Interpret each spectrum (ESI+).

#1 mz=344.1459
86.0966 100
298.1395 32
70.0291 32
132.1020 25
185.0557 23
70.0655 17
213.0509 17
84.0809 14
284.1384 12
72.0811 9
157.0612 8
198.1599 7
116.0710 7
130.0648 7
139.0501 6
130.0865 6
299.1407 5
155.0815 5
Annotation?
Ion C14H22N3O7+, likely [M+H]+ of C14H21N3O7; structure open. A better scan would help confirm this. (p = 0.75). Retention time: 1.1 min.
Peaks:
70.0291 = C3H4NO+
70.0655 = C4H8N+
72.0811 = C4H10N+
84.0809 = C5H10N+
86.0966 = C5H12N+
116.0710 = C5H10NO2+
130.0648 = C9H8N+
130.0865 = C6H12NO2+
132.1020 = C6H14NO2+
139.0501 = C6H7N2O2+
155.0815 = C7H11N2O2+
157.0612 = C6H9N2O3+
185.0557 = C7H9N2O4+
198.1599 = C10H20N3O+
213.0509 = C8H9N2O5+
284.1384 = C13H20N2O5+•
298.1395 = C13H20N3O5+ loss of CH2O2

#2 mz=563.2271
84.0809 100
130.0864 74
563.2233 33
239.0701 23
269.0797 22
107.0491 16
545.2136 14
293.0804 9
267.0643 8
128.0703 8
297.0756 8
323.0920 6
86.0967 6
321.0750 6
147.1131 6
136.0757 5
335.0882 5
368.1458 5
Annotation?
Ion C27H35N2O11+, likely [M+H]+ of C27H34N2O11; structure open. (p = 0.71). Retention time: 1.1 min.
Peaks:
84.0809 = C5H10N+
86.0967 = C5H12N+
107.0491 = C7H7O+
128.0703 = C6H10NO2+
130.0864 = C6H12NO2+
136.0757 = C8H10NO+
147.1131 = C6H15N2O2+
239.0701 = C15H11O3+
267.0643 = C16H11O4+
269.0797 = C16H13O4+
293.0804 = C18H13O4+
297.0756 = C17H13O5+
323.0920 = C19H15O5+
335.0882 = C15H15N2O7+
545.2136 = C27H33N2O10+ loss of H2O
563.2233 = C27H35N2O11+ (precursor)

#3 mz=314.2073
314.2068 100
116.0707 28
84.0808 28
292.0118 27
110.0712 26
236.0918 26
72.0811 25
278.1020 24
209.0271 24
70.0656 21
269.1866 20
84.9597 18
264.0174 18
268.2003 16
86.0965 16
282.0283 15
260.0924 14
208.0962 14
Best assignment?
Ion C15H28N3O4+, likely [M+H]+ of C15H27N3O4; structure open. (p = 0.75). Retention time: 1.1 min.
Peaks:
70.0656 = C4H8N+
72.0811 = C4H10N+
84.0808 = C5H10N+
86.0965 = C5H12N+
110.0712 = C5H8N3+
116.0707 = C5H10NO2+
268.2003 = C14H26N3O2+ loss of CH2O2
269.1866 = C14H25N2O3+ loss of CH3NO
314.2068 = C15H28N3O4+ (precursor)
Candidates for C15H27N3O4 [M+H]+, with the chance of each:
0.10 Val-Val-Pro, CC(C)C(N)C(=O)NC(C(=O)N1CCCC1C(=O)O)C(C)C
0.90 none of these

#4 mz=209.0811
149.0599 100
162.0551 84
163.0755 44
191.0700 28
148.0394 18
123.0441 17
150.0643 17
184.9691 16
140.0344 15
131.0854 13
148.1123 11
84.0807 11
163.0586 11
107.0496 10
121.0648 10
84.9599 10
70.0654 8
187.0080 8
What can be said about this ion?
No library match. No formula scored well. Mass differences fit H2O to 191.0700, CH2O2 to 163.0755, C2H4O2 to 149.0599. Small ions: 140.0344 C6H6NO3+, 131.0854 C10H11+, 107.0496 C7H7O+, 70.0654 C4H8N+. Retention time: 1.1 min.

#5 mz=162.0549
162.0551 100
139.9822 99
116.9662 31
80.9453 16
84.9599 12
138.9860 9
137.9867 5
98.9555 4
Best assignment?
Probably not a sample metabolite as such: magnesium adduct ion, MgC3H12N3OS+. (p = 0.56). Retention time: 1.1 min.

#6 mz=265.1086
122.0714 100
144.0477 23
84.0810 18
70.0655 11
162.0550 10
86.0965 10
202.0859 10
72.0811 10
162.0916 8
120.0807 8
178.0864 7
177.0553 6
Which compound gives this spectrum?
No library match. Formula candidates: C15H13N4O+ (66% of fragment height). Small ions: 120.0807 C8H10N+, 86.0965 C5H12N+, 84.0810 C5H10N+, 72.0811 C4H10N+, 70.0655 C4H8N+. Retention time: 1.2 min.

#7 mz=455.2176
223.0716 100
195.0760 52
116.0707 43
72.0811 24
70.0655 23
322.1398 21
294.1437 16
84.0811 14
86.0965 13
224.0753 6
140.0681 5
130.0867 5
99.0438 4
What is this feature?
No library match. No formula scored well. Small ions: 116.0707 C5H10NO2+, 86.0965 C5H12N+, 84.0811 C5H10N+, 72.0811 C4H10N+, 70.0655 C4H8N+. Retention time: 1.2 min.

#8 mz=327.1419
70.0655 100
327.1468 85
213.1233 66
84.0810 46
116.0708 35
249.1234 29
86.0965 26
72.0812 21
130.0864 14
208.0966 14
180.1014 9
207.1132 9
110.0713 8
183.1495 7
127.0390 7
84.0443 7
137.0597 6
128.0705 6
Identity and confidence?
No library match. No formula scored well. Small ions: 116.0708 C5H10NO2+, 86.0965 C5H12N+, 84.0810 C5H10N+, 84.0443 C4H6NO+, 72.0812 C4H10N+, 70.0655 C4H8N+. Retention time: 1.2 min.

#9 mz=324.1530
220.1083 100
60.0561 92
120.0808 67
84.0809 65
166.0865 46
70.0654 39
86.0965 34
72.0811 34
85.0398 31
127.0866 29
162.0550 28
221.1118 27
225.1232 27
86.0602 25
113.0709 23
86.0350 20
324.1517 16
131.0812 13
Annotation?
Ion C15H22N3O5+, likely [M+H]+ of C15H21N3O5; structure open. A better scan would help confirm this. (p = 0.85). Retention time: 1.2 min.
Peaks:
70.0654 = C4H8N+
72.0811 = C4H10N+
84.0809 = C5H10N+
85.0398 = C3H5N2O+
86.0602 = C4H8NO+
86.0965 = C5H12N+
113.0709 = C5H9N2O+
120.0808 = C8H10N+
127.0866 = C6H11N2O+
131.0812 = C5H11N2O2+
162.0550 = C9H8NO2+
166.0865 = C9H12NO2+
220.1083 = C11H14N3O2+
225.1232 = C11H17N2O3+ loss of C4H5NO2
324.1517 = C15H22N3O5+ (precursor)

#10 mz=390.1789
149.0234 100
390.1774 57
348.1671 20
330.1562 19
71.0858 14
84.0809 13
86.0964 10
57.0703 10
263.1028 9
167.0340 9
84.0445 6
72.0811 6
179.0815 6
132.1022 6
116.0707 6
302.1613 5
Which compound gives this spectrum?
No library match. No formula scored well. Mass differences fit C2H2O to 348.1671. Small ions: 132.1022 C6H14NO2+, 116.0707 C5H10NO2+, 86.0964 C5H12N+, 84.0809 C5H10N+, 84.0445 C4H6NO+, 72.0811 C4H10N+, 71.0858 C5H11+, 57.0703 C4H9+. Retention time: 1.2 min.

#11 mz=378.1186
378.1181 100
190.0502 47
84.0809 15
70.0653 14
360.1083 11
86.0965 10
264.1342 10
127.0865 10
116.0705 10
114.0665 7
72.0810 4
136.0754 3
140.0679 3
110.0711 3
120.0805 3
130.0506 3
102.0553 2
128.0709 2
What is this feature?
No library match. Formula candidates: C16H22ClN3NaO4+ (100% of fragment height). Mass differences fit H2O to 360.1083. Small ions: 130.0506 C5H8NO3+, 128.0709 C6H10NO2+, 120.0805 C8H10N+, 116.0705 C5H10NO2+, 102.0553 C4H8NO2+, 86.0965 C5H12N+, 84.0809 C5H10N+, 72.0810 C4H10N+, 70.0653 C4H8N+. Retention time: 1.2 min.

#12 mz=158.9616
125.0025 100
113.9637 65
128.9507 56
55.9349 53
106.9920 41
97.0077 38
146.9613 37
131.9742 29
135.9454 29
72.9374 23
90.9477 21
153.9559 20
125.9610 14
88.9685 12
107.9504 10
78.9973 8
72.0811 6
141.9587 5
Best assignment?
Reads as inorganic or metal-containing ion. (p = 0.80). Retention time: 1.2 min.

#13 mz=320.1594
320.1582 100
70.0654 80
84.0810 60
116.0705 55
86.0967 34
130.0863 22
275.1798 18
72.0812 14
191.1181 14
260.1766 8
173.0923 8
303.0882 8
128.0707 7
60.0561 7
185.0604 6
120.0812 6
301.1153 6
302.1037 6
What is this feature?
Ion formula probably C16H22N3O4+. A better scan would help confirm this. (p = 0.69). Retention time: 1.2 min.
Peaks:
70.0654 = C4H8N+
72.0812 = C4H10N+
84.0810 = C5H10N+
86.0967 = C5H12N+
116.0705 = C5H10NO2+
120.0812 = C8H10N+
128.0707 = C6H10NO2+
130.0863 = C6H12NO2+
173.0923 = C7H13N2O3+
185.0604 = C12H9O2+
191.1181 = C11H15N2O+
320.1582 = C16H22N3O4+ (precursor)

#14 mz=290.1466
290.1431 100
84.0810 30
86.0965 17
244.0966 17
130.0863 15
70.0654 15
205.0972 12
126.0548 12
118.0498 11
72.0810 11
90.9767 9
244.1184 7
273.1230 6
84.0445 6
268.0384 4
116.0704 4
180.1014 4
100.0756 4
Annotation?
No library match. No formula scored well. Small ions: 118.0498 C4H8NO3+, 116.0704 C5H10NO2+, 86.0965 C5H12N+, 84.0810 C5H10N+, 84.0445 C4H6NO+, 72.0810 C4H10N+, 70.0654 C4H8N+. Retention time: 1.2 min.

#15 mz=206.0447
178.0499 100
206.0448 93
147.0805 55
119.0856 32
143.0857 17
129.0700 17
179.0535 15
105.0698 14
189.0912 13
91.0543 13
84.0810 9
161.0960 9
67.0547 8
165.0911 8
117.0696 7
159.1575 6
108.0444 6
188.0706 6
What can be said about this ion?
Likely xanthurenic acid, O=C(O)c1cc(O)c2cccc(O)c2n1 (C10H7NO4, [M+H]+). Retention time: 1.2 min.

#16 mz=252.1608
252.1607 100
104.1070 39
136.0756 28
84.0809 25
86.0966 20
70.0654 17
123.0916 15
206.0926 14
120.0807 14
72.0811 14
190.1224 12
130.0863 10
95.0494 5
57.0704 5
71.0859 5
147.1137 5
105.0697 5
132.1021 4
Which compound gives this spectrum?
Ion formula probably C14H22NO3+. A better scan would help confirm this. (p = 0.73). Retention time: 1.3 min.
Peaks:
57.0704 = C4H9+
70.0654 = C4H8N+
71.0859 = C5H11+
72.0811 = C4H10N+
84.0809 = C5H10N+
86.0966 = C5H12N+
95.0494 = C6H7O+
104.1070 = C5H14NO+
105.0697 = C8H9+
120.0807 = C8H10N+
130.0863 = C6H12NO2+
132.1021 = C6H14NO2+
136.0756 = C8H10NO+
190.1224 = C12H16NO+ loss of C2H6O2
206.0926 = C12H14O3+•
252.1607 = C14H22NO3+ (precursor)

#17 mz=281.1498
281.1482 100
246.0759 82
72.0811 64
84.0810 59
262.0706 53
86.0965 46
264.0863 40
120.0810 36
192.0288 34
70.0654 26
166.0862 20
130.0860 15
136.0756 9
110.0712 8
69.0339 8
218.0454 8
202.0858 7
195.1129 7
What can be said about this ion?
Ion C14H21N2O4+, likely [M+H]+ of C14H20N2O4; structure open. A better scan would help confirm this. (p = 0.75). Retention time: 1.3 min.
Peaks:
69.0339 = C4H5O+
70.0654 = C4H8N+
72.0811 = C4H10N+
84.0810 = C5H10N+
86.0965 = C5H12N+
120.0810 = C8H10N+
130.0860 = C6H12NO2+
136.0756 = C8H10NO+
166.0862 = C9H12NO2+
195.1129 = C10H15N2O2+ loss of C4H6O2
202.0858 = C12H12NO2+ loss of C2H9NO2
281.1482 = C14H21N2O4+ (precursor)

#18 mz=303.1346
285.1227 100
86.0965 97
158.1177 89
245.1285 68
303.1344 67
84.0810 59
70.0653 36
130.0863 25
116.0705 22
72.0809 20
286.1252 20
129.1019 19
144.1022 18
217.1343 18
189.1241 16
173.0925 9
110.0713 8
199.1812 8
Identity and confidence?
Ion C16H19N2O4+, likely [M+H]+ of C16H18N2O4; structure open. A better scan would help confirm this. (p = 0.74). Retention time: 1.3 min.
Peaks:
70.0653 = C4H8N+
72.0809 = C4H10N+
84.0810 = C5H10N+
86.0965 = C5H12N+
116.0705 = C5H10NO2+
129.1019 = C6H13N2O+
130.0863 = C6H12NO2+
144.1022 = C7H14NO2+
173.0925 = C7H13N2O3+
217.1343 = C13H17N2O+ loss of C3H2O3
245.1285 = C14H17N2O2+ loss of C2H2O2
285.1227 = C16H17N2O3+ loss of H2O
303.1344 = C16H19N2O4+ (precursor)

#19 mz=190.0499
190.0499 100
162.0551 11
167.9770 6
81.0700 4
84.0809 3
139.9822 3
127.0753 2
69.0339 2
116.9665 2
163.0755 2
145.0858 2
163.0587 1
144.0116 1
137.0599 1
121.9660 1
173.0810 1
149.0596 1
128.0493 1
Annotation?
Ion C10H8NO3+, likely [M+H]+ of C10H7NO3; structure open. Retention time: 1.3 min.

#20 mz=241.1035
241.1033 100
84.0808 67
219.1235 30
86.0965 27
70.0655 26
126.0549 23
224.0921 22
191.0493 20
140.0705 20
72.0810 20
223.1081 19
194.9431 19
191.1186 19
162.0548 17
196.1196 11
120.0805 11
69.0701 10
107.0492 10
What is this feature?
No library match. No formula scored well. Small ions: 69.0701 C5H9+. Retention time: 1.3 min.

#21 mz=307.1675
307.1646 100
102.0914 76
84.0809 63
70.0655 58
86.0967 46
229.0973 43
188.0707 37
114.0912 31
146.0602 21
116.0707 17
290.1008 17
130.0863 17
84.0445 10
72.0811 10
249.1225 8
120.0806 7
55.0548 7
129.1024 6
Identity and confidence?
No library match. No formula scored well. Small ions: 120.0806 C8H10N+, 116.0707 C5H10NO2+, 86.0967 C5H12N+, 84.0809 C5H10N+, 84.0445 C4H6NO+, 72.0811 C4H10N+, 70.0655 C4H8N+, 55.0548 C4H7+. Retention time: 1.3 min.

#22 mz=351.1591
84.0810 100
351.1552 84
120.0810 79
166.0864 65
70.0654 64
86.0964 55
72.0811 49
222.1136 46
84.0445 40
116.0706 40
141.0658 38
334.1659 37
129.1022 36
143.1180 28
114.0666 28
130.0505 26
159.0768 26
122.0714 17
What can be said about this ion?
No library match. No formula scored well. Small ions: 141.0658 C6H9N2O2+, 130.0505 C5H8NO3+, 120.0810 C8H10N+, 116.0706 C5H10NO2+, 86.0964 C5H12N+, 84.0810 C5H10N+, 84.0445 C4H6NO+, 72.0811 C4H10N+, 70.0654 C4H8N+. Retention time: 1.3 min.

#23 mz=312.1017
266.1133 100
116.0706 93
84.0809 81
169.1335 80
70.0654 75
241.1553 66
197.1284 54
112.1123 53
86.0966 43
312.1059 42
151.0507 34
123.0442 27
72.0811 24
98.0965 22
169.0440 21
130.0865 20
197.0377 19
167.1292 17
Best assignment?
Ion formula probably C13H18N3O4S+. (p = 0.66). Retention time: 1.3 min.
Peaks:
70.0654 = C4H8N+
72.0811 = C4H10N+
84.0809 = C5H10N+
86.0966 = C5H12N+
98.0965 = C6H12N+
112.1123 = C7H14N+
116.0706 = C5H10NO2+
123.0442 = C7H7O2+
130.0865 = C6H12NO2+
151.0507 = C7H7N2O2+
169.0440 = C7H9N2OS+
197.0377 = C8H9N2O2S+
197.1284 = C10H17N2O2+
266.1133 = C12H16N3O4+ loss of CH2S

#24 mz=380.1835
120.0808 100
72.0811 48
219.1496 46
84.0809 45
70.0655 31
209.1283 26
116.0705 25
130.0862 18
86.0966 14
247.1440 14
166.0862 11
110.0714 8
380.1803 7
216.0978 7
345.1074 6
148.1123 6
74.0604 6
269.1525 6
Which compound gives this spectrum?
[M+H]+ of C18H25N3O6; a weak lead is Val-Phe-Asp, CC(C)C(N)C(=O)NC(Cc1ccccc1)C(=O)NC(CC(=O)O)C(=O)O or something close to it. Class: Polypeptides. (p = 0.57). Retention time: 1.3 min.
Peaks:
70.0655 = C4H8N+
72.0811 = C4H10N+
74.0604 = C3H8NO+
84.0809 = C5H10N+
86.0966 = C5H12N+
110.0714 = C5H8N3+
116.0705 = C5H10NO2+
120.0808 = C8H10N+
130.0862 = C6H12NO2+
148.1123 = C10H14N+
166.0862 = C9H12NO2+
209.1283 = C11H17N2O2+
216.0978 = C8H14N3O4+
219.1496 = C13H19N2O+
247.1440 = C14H19N2O2+
380.1803 = C18H26N3O6+ (precursor)
Candidates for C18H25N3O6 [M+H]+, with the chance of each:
0.57 Val-Phe-Asp, CC(C)C(N)C(=O)NC(Cc1ccccc1)C(=O)NC(CC(=O)O)C(=O)O
0.43 none of these

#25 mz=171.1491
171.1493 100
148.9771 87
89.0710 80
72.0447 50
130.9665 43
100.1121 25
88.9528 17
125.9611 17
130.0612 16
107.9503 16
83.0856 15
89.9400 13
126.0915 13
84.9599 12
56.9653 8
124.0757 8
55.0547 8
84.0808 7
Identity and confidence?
Ion formula probably C9H19N2O+. Retention time: 1.3 min.

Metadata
Organism or sample type: Mus musculus
Mass spectrometer: Q Exactive
Study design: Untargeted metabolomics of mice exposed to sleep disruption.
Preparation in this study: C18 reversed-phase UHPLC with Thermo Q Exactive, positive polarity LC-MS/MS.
Strain: C57BL/6N
Treatment: sleep disruption (group not specified)
Method: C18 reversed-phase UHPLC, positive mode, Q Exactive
Data set: ONR MouseStudy
Keywords: Sleep disruption
